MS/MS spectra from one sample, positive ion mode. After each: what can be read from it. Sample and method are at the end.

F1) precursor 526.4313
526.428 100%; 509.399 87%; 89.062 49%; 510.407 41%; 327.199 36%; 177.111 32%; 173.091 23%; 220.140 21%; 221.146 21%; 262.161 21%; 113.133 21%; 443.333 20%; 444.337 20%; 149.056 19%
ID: Ion formula probably C27H60NO8+. This scan alone may not settle the call. Much of the strong signal is not assigned to this ion. Observed at 6.8 min.

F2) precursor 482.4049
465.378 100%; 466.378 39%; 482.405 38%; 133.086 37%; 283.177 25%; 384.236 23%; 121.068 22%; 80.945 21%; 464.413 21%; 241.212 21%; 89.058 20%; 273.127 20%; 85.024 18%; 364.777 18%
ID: The ion is C25H56NO7+. This scan alone may not settle the call. Much of the strong signal is not assigned to this ion. Observed at 6.8 min.

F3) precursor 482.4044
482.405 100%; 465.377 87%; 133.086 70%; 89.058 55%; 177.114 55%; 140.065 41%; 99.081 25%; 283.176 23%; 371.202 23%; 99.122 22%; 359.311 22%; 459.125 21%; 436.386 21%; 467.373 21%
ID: The ion is C25H56NO7+. This scan alone may not settle the call. Much of the strong signal is not assigned to this ion. Observed at 6.8 min.

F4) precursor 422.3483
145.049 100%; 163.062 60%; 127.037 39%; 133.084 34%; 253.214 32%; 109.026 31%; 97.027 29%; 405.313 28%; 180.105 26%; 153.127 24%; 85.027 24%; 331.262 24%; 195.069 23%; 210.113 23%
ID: Ion formula probably C22H48NO6+. Observed at 6.8 min.

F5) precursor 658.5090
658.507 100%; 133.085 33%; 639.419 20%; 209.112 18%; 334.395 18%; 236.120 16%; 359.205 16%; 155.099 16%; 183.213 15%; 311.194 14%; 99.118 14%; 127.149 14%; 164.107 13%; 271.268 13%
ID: Ion formula probably C33H72NO11+. Observed at 6.8 min.

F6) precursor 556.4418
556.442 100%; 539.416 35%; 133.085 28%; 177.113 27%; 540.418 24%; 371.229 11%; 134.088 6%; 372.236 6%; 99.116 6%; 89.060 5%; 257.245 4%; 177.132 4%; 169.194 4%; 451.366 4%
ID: Tentatively Octaethylene glycol monododecyl ether, CCCCCCCCCCCCOCCOCCOCCOCCOCCOCCOCCOCCO or a related isomer (C28H58O9, [M+NH4]+). Observed at 6.8 min.
Ranked candidates for C28H58O9 [M+NH4]+: Octaethylene glycol monododecyl ether, CCCCCCCCCCCCOCCOCCOCCOCCOCCOCCOCCOCCO 59% | other 41%
Peak assignments: 556.442 = C28H62NO9+ precursor | 539.416 = C28H59O9+ | 371.229 = C16H35O9+ | 257.245 = C16H33O2+ | 177.113 = C8H17O4+ | 169.194 = C12H25+ | 133.085 = C6H13O3+ | 99.116 = C7H15+ | 89.060 = C4H9O2+

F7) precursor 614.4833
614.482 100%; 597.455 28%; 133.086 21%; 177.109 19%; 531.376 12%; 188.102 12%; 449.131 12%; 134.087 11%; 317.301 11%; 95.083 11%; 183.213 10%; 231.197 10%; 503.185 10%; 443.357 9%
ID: The ion is C31H68NO10+. This scan alone may not settle the call. Observed at 6.8 min.

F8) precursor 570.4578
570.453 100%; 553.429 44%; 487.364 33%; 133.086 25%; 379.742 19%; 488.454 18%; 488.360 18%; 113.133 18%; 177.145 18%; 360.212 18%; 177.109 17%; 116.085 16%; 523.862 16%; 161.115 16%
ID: Ion formula probably C29H64NO9+. This spectrum alone may not be enough to confirm it. Much of the strong signal is not assigned to this ion. Observed at 6.8 min.

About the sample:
Source: Homo sapiens
MS platform: maXis
Clinical group: healthy
Method: C18 positive ESI, maXis Q-TOF
Material: skin swab, Face
Treatment: common beauty products applied
Time: week 5.5
Data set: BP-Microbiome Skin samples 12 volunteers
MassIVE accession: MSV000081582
